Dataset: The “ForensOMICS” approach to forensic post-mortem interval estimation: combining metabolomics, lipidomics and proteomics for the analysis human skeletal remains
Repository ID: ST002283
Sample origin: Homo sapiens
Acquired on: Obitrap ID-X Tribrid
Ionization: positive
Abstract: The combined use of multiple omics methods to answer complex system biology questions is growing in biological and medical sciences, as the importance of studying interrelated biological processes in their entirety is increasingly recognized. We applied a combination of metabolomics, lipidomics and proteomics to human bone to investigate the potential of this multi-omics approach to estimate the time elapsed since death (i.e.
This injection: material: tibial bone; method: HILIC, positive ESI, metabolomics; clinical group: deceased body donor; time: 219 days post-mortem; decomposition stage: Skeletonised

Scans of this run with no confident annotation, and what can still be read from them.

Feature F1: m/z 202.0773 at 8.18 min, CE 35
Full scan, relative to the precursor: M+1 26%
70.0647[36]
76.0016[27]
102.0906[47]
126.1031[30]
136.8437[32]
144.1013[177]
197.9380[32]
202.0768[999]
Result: Unknown.

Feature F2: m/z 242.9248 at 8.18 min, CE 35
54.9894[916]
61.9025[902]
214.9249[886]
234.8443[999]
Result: Reads as inorganic or metal-containing ion. Confidence 0.65.

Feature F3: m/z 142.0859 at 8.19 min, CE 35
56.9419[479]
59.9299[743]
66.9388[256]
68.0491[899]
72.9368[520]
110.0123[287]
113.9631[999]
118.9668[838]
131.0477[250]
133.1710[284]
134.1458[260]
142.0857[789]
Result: Composition C7H12NO2+; not identified further. A better scan would help confirm this. Some main peaks are unassigned, so the spectrum may be mixed. The spectrum may be mixed.

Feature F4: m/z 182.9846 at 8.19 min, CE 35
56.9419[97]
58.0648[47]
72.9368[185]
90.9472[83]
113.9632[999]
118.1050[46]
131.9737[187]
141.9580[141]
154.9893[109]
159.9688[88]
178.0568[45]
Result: Reads as inorganic or metal-containing ion. Confidence 0.80.

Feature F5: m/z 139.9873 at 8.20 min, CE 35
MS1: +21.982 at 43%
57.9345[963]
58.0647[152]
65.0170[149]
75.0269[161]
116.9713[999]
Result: Reads as inorganic or metal-containing ion. A better scan would help confirm this. Confidence 0.78.

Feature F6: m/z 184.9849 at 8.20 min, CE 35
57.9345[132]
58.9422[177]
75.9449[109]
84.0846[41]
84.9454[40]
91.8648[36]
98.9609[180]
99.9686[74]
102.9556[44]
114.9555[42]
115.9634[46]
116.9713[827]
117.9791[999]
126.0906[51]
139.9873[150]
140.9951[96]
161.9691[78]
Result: Reads as inorganic or metal-containing ion. Confidence 0.80.

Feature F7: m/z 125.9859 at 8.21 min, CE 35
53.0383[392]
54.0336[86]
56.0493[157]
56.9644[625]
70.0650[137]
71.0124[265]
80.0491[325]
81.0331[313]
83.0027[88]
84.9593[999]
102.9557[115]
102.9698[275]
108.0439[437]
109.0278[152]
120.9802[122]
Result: Not annotated. The spectrum may be mixed.

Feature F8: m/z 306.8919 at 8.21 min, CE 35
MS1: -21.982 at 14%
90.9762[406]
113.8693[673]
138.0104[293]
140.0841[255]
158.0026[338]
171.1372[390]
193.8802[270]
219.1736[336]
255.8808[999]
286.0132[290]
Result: Reads as inorganic or metal-containing ion. A better scan would help confirm this. Confidence 0.78.

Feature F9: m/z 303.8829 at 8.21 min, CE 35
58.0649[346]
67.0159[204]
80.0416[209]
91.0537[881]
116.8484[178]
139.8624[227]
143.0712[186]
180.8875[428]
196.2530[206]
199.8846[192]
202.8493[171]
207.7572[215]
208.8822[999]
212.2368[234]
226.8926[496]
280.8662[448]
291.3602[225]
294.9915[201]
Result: Reads as inorganic or metal-containing ion. Confidence 0.80. The spectrum may be mixed.

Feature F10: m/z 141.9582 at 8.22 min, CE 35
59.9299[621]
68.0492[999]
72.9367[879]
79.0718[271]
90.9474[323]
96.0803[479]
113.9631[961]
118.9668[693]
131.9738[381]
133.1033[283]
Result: Reads as inorganic or metal-containing ion. A better scan would help confirm this. Confidence 0.78. The spectrum may be mixed.

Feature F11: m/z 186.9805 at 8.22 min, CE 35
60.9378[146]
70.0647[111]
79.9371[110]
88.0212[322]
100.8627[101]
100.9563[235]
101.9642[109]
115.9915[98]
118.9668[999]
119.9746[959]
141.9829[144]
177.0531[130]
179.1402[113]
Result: Reads as inorganic or metal-containing ion. Confidence 0.80.

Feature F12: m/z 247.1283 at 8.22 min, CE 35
60.0805[423] C3H10N+
105.9587[166]
127.8321[158]
128.0338[999] C5H6NO3+
129.1571[156]
132.0586[138]
233.0879[157]
Result: Tentative composition C10H19N2O5+. A better scan would help confirm this. Confidence 0.79.

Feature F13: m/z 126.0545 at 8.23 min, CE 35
53.0383[93] C4H5+
54.0336[33] C3H4N+
55.0175[28] C3H3O+
55.9128[22]
56.0492[58] C3H6N+
56.9645[136]
70.0646[31] C4H8N+
71.0123[79] C3H3O2+
80.0491[62] C5H6N+
81.0331[98] C5H5O+
84.9593[210]
94.0104[28]
102.9698[34]
108.0439[99] C6H6NO+
124.0971[24]
126.0544[999] C6H8NO2+ precursor
Result: C6H8NO2+; most likely C6H7NO2 as [M+H]+. No structure assigned. Confidence 0.79.
Possible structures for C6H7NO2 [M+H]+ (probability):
- 7-methyl-4H-1,4-oxazepin-5-one, CC1=CC(=O)NC=CO1 9%
- 2-methyl-4H-1,4-oxazepin-5-one, CC1=CNC(=O)C=CO1 6%
- Cc1occc(=O)c1N (in silico) 4%
- 2-methyl-1,4-oxazepin-6-ol, CC1=CN=CC(O)=CO1 3%
- Cc1c(N)occc1=O (in silico) 3%
- not listed 75%

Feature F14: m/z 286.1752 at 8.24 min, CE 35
70.0647[999] C4H8N+
104.0428[152]
105.9526[165]
127.0860[340] C6H11N2O+
183.1493[195]
212.1131[169]
Result: Tentative composition C13H24N3O4+. Confidence 0.51.
Possible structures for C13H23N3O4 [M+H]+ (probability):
- Gly-Pro-Leu, CC(C)CC(NC(=O)C1CCCN1C(=O)CN)C(=O)O 14%
- not listed 86%

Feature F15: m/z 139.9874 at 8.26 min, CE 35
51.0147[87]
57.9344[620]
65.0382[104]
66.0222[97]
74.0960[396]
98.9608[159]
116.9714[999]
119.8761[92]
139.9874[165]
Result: Reads as inorganic or metal-containing ion. Confidence 0.80. The spectrum may be mixed.

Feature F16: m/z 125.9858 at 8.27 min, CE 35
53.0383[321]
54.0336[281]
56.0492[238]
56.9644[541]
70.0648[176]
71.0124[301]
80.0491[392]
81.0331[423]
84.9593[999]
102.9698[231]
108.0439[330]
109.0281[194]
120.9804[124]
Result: Unknown. The spectrum may be mixed.
